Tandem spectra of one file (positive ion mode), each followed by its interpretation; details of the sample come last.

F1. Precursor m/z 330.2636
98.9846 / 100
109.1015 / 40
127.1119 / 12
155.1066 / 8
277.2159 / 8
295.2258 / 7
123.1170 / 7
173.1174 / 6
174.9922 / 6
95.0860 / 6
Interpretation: Likely formula C18H32O4 ([M+NH4]+, ion C18H36NO4+). Some main peaks are unassigned, so the spectrum may be mixed. RT = 558 s

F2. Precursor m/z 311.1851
209.1171 / 100 C12H17O3+ loss of C5H10O2
237.1119 / 77 C13H17O4+ loss of C4H10O
255.1224 / 13 C13H19O5+ loss of C4H8
153.0545 / 9 C8H9O3+ loss of C9H18O2
293.1747 / 6 C17H25O4+ loss of H2O
191.1065 / 5 C12H15O2+ loss of C5H12O3
111.0443 / 5 C6H7O2+
311.1851 / 5 C17H27O5+ (precursor)
181.0494 / 4 C9H9O4+ loss of C8H18O
181.1220 / 3
Interpretation: Likely formula C17H26O5 ([M+H]+, ion C17H27O5+). (p = 0.83). RT = 553 s

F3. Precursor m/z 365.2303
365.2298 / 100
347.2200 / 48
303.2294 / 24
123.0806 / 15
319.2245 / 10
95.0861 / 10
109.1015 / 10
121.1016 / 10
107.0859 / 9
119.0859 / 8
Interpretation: Losses from the precursor: H2O to 347.2200, CH2O2 to 319.2245. Fragments with one fitting formula: 123.0806 C8H11O+, 121.1016 C9H13+, 119.0859 C9H11+, 109.1015 C8H13+, 107.0859 C8H11+, 95.0861 C7H11+. RT = 570 s

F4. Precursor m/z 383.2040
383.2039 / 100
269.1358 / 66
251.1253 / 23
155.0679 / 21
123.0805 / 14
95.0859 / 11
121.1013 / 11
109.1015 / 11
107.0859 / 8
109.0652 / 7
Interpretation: Fragments with one fitting formula: 123.0805 C8H11O+, 121.1013 C9H13+, 109.1015 C8H13+, 109.0652 C7H9O+, 107.0859 C8H11+, 95.0859 C7H11+. Ranked ion formulas (unconfirmed): C18H32NaO7+, score 0.27. RT = 539 s

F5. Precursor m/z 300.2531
109.1015 / 100 C8H13+ loss of C9H21NO3
155.1067 / 41 C9H15O2+ loss of C8H19NO
97.0653 / 37 C6H9O+
95.0860 / 29 C7H11+
237.1851 / 22 C15H25O2+ loss of C2H9NO
127.1120 / 22 C8H15O+ loss of C9H19NO2
265.1802 / 15
110.1048 / 13
107.0858 / 11 C8H11+ loss of C9H23NO3
123.1170 / 11 C9H15+ loss of C8H19NO3
Interpretation: Likely formula C17H30O3 ([M+NH4]+, ion C17H34NO3+). (p = 0.82). RT = 554 s

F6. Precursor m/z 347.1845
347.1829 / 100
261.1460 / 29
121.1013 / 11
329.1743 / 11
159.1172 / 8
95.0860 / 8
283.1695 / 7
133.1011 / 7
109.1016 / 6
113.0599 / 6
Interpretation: Losses from the precursor: H2O to 329.1743, CH2O2 + H2O to 283.1695. Fragments with one fitting formula: 159.1172 C12H15+, 133.1011 C10H13+, 121.1013 C9H13+, 113.0599 C6H9O2+, 109.1016 C8H13+, 95.0860 C7H11+. RT = 515 s

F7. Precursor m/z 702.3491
638.3515 / 100 C31H53NNaO11+ loss of CH4OS
702.3494 / 71 C32H57NNaO12S+ (precursor)
329.1571 / 14
311.1465 / 14
441.2453 / 11 C21H38NaO8+
526.2620 / 10 C24H41NNaO10+ loss of C8H16O2S
413.1766 / 10
620.3430 / 8
395.1668 / 7
638.2496 / 7
Interpretation: Tentatively Looekeyolide B, CCCC1OC(=O)C(CC(C)C)NC(=O)C(CC[S+](C)[O-])OC(=O)CC(OC)C(C)C2CC(OC)C(C)(O)C(O)(CC(O)C1C)O2 or a related isomer (C32H57NO12S, [M+Na]+). (p = 0.50). RT = 540 s.
Ranked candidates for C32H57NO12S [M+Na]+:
  Looekeyolide B, CCCC1OC(=O)C(CC(C)C)NC(=O)C(CC[S+](C)[O-])OC(=O)CC(OC)C(C)C2CC(OC)C(C)(O)C(O)(CC(O)C1C)O2 24%
  not listed 76%

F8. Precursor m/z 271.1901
271.1898 / 100 C15H27O4+ (precursor)
189.1638 / 64 C14H21+ loss of CH6O4
235.1692 / 64 C15H23O2+ loss of 2 H2O
133.1012 / 47 C10H13+ loss of C5H14O4
207.1744 / 36 C14H23O+ loss of CH2O2 + H2O
95.0860 / 33 C7H11+ loss of C8H16O4
121.1014 / 32 C9H13+ loss of C6H14O4
119.0858 / 31 C9H11+ loss of C6H16O4
109.1015 / 30 C8H13+ loss of C7H14O4
93.0704 / 29 C7H9+ loss of C8H18O4
Interpretation: Likely formula C15H26O4 ([M+H]+, ion C15H27O4+). Class: Fatty Acyls. (p = 0.85). RT = 560 s

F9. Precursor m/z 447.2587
215.1267 / 100
111.0444 / 87 C6H7O2+
95.0860 / 66 C7H11+
129.0547 / 64 C6H9O3+
161.0812 / 57 C7H13O4+
119.0859 / 52 C9H11+
107.0862 / 48 C8H11+
123.0808 / 47 C8H11O+
109.1014 / 45 C8H13+
93.0704 / 45 C7H9+
Interpretation: Likely formula C22H38O9 ([M+H]+, ion C22H39O9+). (p = 0.85). RT = 570 s.
Ranked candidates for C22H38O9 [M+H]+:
  CC(C)(COCC(C)(C)COC(=O)CCCCC(=O)O)COC(=O)CCCCC(=O)O (in silico) 14%
  CC(C)(CCOC(=O)CCCCC(=O)O)OCCC(C)(C)OC(=O)CCCCC(=O)O 5%
  not listed 81%

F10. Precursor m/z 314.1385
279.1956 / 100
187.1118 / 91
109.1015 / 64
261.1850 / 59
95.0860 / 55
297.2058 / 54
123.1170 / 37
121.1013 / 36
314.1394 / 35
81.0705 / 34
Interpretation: Fragments with one fitting formula: 123.1170 C9H15+, 121.1013 C9H13+, 109.1015 C8H13+, 95.0860 C7H11+. RT = 571 s

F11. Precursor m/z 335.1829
335.1826 / 100 C17H28NaO5+ (precursor)
289.1774 / 73 C16H26NaO3+ loss of CH2O2
317.2111 / 20
109.1015 / 19 C8H13+
107.0858 / 17 C8H11+
123.0807 / 15 C8H11O+
299.2006 / 14
121.1013 / 14 C9H13+
95.0860 / 13 C7H11+
133.1012 / 12 C10H13+
Interpretation: Best ion formula, uncertain: C17H28NaO5+. Another ion of the same compound would help confirm this. (p = 0.90). RT = 522 s

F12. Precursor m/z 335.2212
335.2202 / 100 C20H31O4+ (precursor)
199.1117 / 48
317.2100 / 32
277.1773 / 22
123.0807 / 22 C8H11O+
109.1015 / 21 C8H13+
257.1535 / 21 C17H21O2+ loss of C3H10O2
119.0857 / 20 C9H11+
133.1012 / 19 C10H13+
95.0860 / 18 C7H11+
Interpretation: Composition C20H31O4+; not identified further. (p = 1.00). RT = 545 s

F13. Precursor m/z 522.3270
415.2324 / 100
201.1121 / 94 C10H17O4+
129.0547 / 91 C6H9O3+
111.0443 / 77 C6H7O2+
147.0652 / 62 C6H11O4+
215.1277 / 58 C11H19O4+
101.0601 / 40 C5H9O2+
487.2907 / 20 C25H43O9+ loss of H2O + NH3
183.1017 / 18 C10H15O3+
287.1851 / 13 C15H27O5+
Interpretation: Likely formula C25H44O10 ([M+NH4]+, ion C25H48NO10+). (p = 0.96). RT = 536 s

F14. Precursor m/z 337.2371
215.1431 / 100
127.0755 / 58 C7H11O2+
283.2056 / 44 C20H27O+ loss of 3 H2O
99.0809 / 41 C6H11O+
127.1119 / 35 C8H15O+
197.1325 / 30
301.2155 / 29
337.2350 / 27 C20H33O4+ (precursor)
123.0807 / 23 C8H11O+
157.1012 / 22 C12H13+ loss of C8H20O4
Interpretation: Composition C20H33O4+; not identified further. (p = 1.00). RT = 552 s

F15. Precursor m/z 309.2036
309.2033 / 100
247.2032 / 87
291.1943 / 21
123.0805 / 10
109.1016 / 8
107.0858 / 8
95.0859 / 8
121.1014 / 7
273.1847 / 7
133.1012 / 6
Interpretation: Losses from the precursor: H2O to 291.1943. Fragments with one fitting formula: 109.1016 C8H13+, 107.0858 C8H11+, 95.0859 C7H11+. Ranked ion formulas (unconfirmed): C16H30NaO4+, score 0.28. RT = 517 s

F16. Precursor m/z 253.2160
105.0338 / 100
235.0752 / 82
235.1690 / 61
109.1014 / 54 C8H13+ loss of C8H16O2
121.1013 / 54 C9H13+ loss of C7H16O2
107.0858 / 50 C8H11+ loss of C8H18O2
95.0859 / 49 C7H11+ loss of C9H18O2
189.1636 / 34 C14H21+ loss of C2H8O2
81.0704 / 31 C6H9+ loss of C10H20O2
119.0857 / 30 C9H11+ loss of C7H18O2
Interpretation: Composition C16H29O2+; not identified further. (p = 0.98). RT = 542 s

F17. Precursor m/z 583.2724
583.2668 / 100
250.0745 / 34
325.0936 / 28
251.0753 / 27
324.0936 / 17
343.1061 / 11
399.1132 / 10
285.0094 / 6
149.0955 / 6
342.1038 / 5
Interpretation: No confident match or formula. RT = 557 s

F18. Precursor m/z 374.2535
142.1227 / 100 C8H16NO+
87.0810 / 12 C5H11O+
85.1018 / 10 C6H13+
219.1743 / 6
160.1331 / 4 C8H18NO2+
159.1379 / 3
83.0861 / 3
156.0808 / 3
111.0807 / 2
109.1015 / 2
Interpretation: Best ion formula, uncertain: C19H36NO6+. Another ion of the same compound would help confirm this. (p = 0.69). RT = 565 s

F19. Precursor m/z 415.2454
109.1017 / 100 C8H13+
95.0861 / 87 C7H11+
81.0704 / 83 C6H9+
111.0445 / 81 C6H7O2+
107.0858 / 67 C8H11+
121.1015 / 64 C9H13+
129.0548 / 61 C6H9O3+
93.0703 / 57 C7H9+
119.0858 / 55 C9H11+
123.1172 / 50 C9H15+
Interpretation: Likely bis(2-butoxyethyl) 2-(3-hydroxybutoxy)ethyl phosphate, CCCCOCCOP(=O)(OCCOCCCC)OCCOCCC(C)O or a close isomer (C18H39O8P, [M+H]+). Class: Organic phosphoric acids and derivatives. This scan alone may not settle the call. (p = 0.74). RT = 568 s

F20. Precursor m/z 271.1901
235.1692 / 100 C15H23O2+ loss of 2 H2O
207.1743 / 59 C14H23O+ loss of CH2O2 + H2O
189.1637 / 42 C14H21+ loss of CH6O4
199.1481 / 41 C15H19+ loss of H8O4
217.1588 / 29 C15H21O+ loss of 3 H2O
95.0860 / 27 C7H11+ loss of C8H16O4
271.1906 / 24 C15H27O4+ (precursor)
109.1015 / 19 C8H13+ loss of C7H14O4
121.1014 / 18 C9H13+ loss of C6H14O4
137.0961 / 18 C9H13O+ loss of C6H14O3
Interpretation: Likely formula C15H26O4 ([M+H]+, ion C15H27O4+). Class: Fatty Acyls. (p = 0.84). RT = 533 s

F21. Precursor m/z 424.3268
157.1224 / 100 C9H17O2+
115.0757 / 39 C6H11O2+
99.0809 / 35 C6H11O+
81.0705 / 20 C6H9+
117.0913 / 18 C6H13O2+
97.0653 / 14 C6H9O+
283.2264 / 13
101.0966 / 12 C6H13O+
287.1998 / 12
109.1015 / 10 C8H13+
Interpretation: Tentatively C=CCOCC(C)OCC(C)OCC(C)OCC(C)OCC(C)OCC(C)O or a related isomer (C21H42O7, [M+NH4]+). Class: Organooxygen compounds. (p = 0.50). RT = 552 s.
Ranked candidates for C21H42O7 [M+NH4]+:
  C=CCOCC(C)OCC(C)OCC(C)OCC(C)OCC(C)OCC(C)O 41%
  not listed 59%

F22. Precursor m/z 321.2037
321.2037 / 100 C17H30NaO4+ (precursor)
303.1936 / 21 C17H28NaO3+ loss of H2O
233.1876 / 21 C14H26NaO+ loss of C3H4O3
259.2033 / 5 C16H28NaO+ loss of CH2O3
109.1016 / 5 C8H13+
95.0860 / 4 C7H11+
107.0859 / 4 C8H11+
121.1013 / 4 C9H13+
119.0857 / 4 C9H11+
275.1992 / 4 C16H28NaO2+ loss of CH2O2
Interpretation: Best ion formula, uncertain: C17H30NaO4+. (p = 0.57). RT = 558 s

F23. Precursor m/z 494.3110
412.2846 / 100 C26H38NO3+ loss of CH6O4
337.2525 / 65 C24H33O+ loss of C3H11NO6
319.2418 / 39 C24H31+ loss of C3H13NO7
209.1325 / 29 C16H17+
227.1432 / 21 C16H19O+
213.1637 / 14 C16H21+
76.0400 / 14 C2H6NO2+
158.0812 / 13 C7H12NO3+
199.1481 / 11 C15H19+
227.1785 / 10
Interpretation: Likely formula C27H43NO7 ([M+H]+, ion C27H44NO7+). Class: Steroids and steroid derivatives. (p = 0.88). RT = 528 s.
Ranked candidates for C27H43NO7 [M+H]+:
  CC(CCC(=O)NCC(=O)O)C1CCC2C3C(O)CC4CC(OC=O)CCC4(C)C3CC(O)C12C (in silico) 7%
  CC(CCC(=O)NCC(=O)O)C1CCC2C3C(OC=O)CC4CC(O)CCC4(C)C3CC(O)C12C (in silico) 3%
  not listed 90%

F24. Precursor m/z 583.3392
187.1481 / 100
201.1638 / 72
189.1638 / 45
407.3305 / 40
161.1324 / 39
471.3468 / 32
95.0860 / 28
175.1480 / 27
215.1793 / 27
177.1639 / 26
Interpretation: Ranked ion formulas (unconfirmed): C31H52O8P+, score 0.54; C36H48NaO5+, score 0.09. The first would be C31H51O8P as [M+H]+. Assuming C31H52O8P+: assigned ions: 471.3468 C30H47O4+, 407.3305 C29H43O+, 215.1793 C16H23+, 201.1638 C15H21+, 189.1638 C14H21+, 187.1481 C14H19+, 177.1639 C13H21+, 175.1480 C13H19+, 161.1324 C12H17+, 95.0860 C7H11+. RT = 527 s

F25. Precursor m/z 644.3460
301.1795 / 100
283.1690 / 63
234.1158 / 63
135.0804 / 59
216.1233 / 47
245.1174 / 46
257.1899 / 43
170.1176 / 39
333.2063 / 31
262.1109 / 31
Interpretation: Ranked ion formulas (unconfirmed): C32H54NO10S+, score 0.72. Assuming C32H54NO10S+: assigned ions: 333.2063 C20H29O4+, 301.1795 C19H25O3+, 283.1690 C19H23O2+, 262.1109 C11H20NO4S+, 257.1899 C18H25O+, 245.1174 C15H17O3+, 234.1158 C10H20NO3S+, 216.1233 C10H18NO4+, 170.1176 C9H16NO2+, 135.0804 C9H11O+. RT = 539 s

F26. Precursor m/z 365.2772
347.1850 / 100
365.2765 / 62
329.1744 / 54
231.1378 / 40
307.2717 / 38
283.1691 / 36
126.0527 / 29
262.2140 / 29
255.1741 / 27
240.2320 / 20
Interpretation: Best ion formula, uncertain: C19H38N2NaO3+. This scan alone may not settle the call. RT = 514 s

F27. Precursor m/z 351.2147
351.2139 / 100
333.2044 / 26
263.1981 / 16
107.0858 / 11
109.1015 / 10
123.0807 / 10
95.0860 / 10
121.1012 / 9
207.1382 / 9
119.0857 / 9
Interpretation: Losses from the precursor: H2O to 333.2044. Fragments with one fitting formula: 123.0807 C8H11O+, 121.1012 C9H13+, 119.0857 C9H11+, 109.1015 C8H13+, 107.0858 C8H11+, 95.0860 C7H11+. Ranked ion formulas (unconfirmed): C18H32NaO5+, score 0.23. RT = 559 s

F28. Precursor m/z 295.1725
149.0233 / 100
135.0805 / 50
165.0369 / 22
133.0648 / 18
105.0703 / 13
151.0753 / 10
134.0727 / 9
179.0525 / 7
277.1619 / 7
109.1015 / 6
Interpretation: Fragments with one fitting formula: 135.0805 C9H11O+, 109.1015 C8H13+, 105.0703 C8H9+. RT = 557 s

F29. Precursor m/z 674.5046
117.0913 / 100 C6H13O2+
175.1329 / 40 C9H19O3+
233.1747 / 13 C12H25O4+
115.0757 / 13 C6H11O2+
99.0809 / 5 C6H11O+
101.0965 / 3
291.2167 / 3
97.0653 / 3
Interpretation: [M+NH4]+ of C33H68O12, probably PPG (11), CC(O)COC(C)COC(C)COC(C)COC(C)COC(C)COC(C)COC(C)COC(C)COC(C)COC(C)CO. Class: Organooxygen compounds. (p = 0.71). RT = 572 s.
Ranked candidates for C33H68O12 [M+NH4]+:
  PPG (11), CC(O)COC(C)COC(C)COC(C)COC(C)COC(C)COC(C)COC(C)COC(C)COC(C)COC(C)CO 71%
  not listed 29%

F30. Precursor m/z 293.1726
293.1725 / 100 C15H26NaO4+ (precursor)
91.0547 / 68 C7H7+
275.1645 / 11
219.0568 / 11
119.0858 / 8 C9H11+ loss of C6H15NaO4
95.0859 / 8 C7H11+ loss of C8H15NaO4
107.0858 / 8 C8H11+ loss of C7H15NaO4
275.2002 / 8
145.1011 / 8 C11H13+ loss of C4H13NaO4
81.0704 / 7 C6H9+
Interpretation: Likely formula C15H26O4 ([M+Na]+, ion C15H26NaO4+). (p = 0.86). RT = 513 s

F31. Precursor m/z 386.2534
207.1015 / 100 C12H15O3+ loss of C8H21NO3
177.1273 / 49 C12H17O+ (*Cc1cc(C)c(O)c(C(C)(C)C)c1)
87.0446 / 37 C4H7O2+
121.0649 / 33 C8H9O+
263.1641 / 20
313.1646 / 13 C16H25O6+ (*c1cc(CCC(=O)OCCOCCOCCO)cc(C)c1O)
163.0753 / 10 C10H11O2+
133.0859 / 4 C6H13O3+ (*CCOCCOCCO)
123.0807 / 4 C8H11O+
89.0602 / 4 C4H9O2+ (*CCOCCO)
Interpretation: [M+NH4]+ of C20H32O6, probably Cc1cc(CCC(=O)OCCOCCOCCO)cc(C(C)(C)C)c1O. Class: Benzene and substituted derivatives. (p = 0.79). RT = 529 s.
Ranked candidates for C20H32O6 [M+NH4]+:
  Cc1cc(CCC(=O)OCCOCCOCCO)cc(C(C)(C)C)c1O 79%
  not listed 21%

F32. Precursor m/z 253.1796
98.9846 / 100
109.1015 / 40 C8H13+ loss of C7H12O3
95.0860 / 39 C7H11+ loss of C8H14O3
133.1012 / 31 C10H13+ loss of C5H12O3
121.1014 / 30 C9H13+ loss of C6H12O3
107.0859 / 29 C8H11+ loss of C7H14O3
81.0704 / 28 C6H9+ loss of C9H16O3
189.1638 / 26 C14H21+ loss of CH2O2 + H2O
93.0703 / 23 C7H9+ loss of C8H16O3
197.0632 / 22
Interpretation: Composition C15H25O3+; not identified further. (p = 1.00). RT = 560 s

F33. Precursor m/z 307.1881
307.1883 / 100 C16H28NaO4+ (precursor)
105.0339 / 32 C7H5O+
243.1015 / 25
95.0860 / 13 C7H11+
215.1067 / 13
109.1015 / 12 C8H13+ loss of C8H15NaO4
121.1014 / 10 C9H13+ loss of C7H15NaO4
123.0805 / 10 C8H11O+ loss of C8H17NaO3
107.0859 / 9 C8H11+
289.1800 / 9
Interpretation: Best ion formula, uncertain: C16H28NaO4+. Another ion of the same compound would help confirm this. (p = 0.85). RT = 570 s

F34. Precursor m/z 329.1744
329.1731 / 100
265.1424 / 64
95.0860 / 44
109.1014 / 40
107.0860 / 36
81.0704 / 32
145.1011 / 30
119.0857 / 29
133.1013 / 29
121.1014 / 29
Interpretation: Fragments with one fitting formula: 145.1011 C11H13+, 133.1013 C10H13+, 121.1014 C9H13+, 119.0857 C9H11+, 109.1014 C8H13+, 107.0860 C8H11+, 95.0860 C7H11+, 81.0704 C6H9+. RT = 516 s

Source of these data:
Source given for the study: environmental samples
Instrument: Q Exactive
Preparation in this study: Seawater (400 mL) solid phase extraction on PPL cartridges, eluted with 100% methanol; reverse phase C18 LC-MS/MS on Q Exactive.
Sample: material: seawater dissolved organic matter; method: C18 reverse phase, Q Exactive; depth (m): 12.1; extract: solid phase extraction (PPL), methanol elution; setting: nearshore
Data set: DOM samples from Aruba 2019
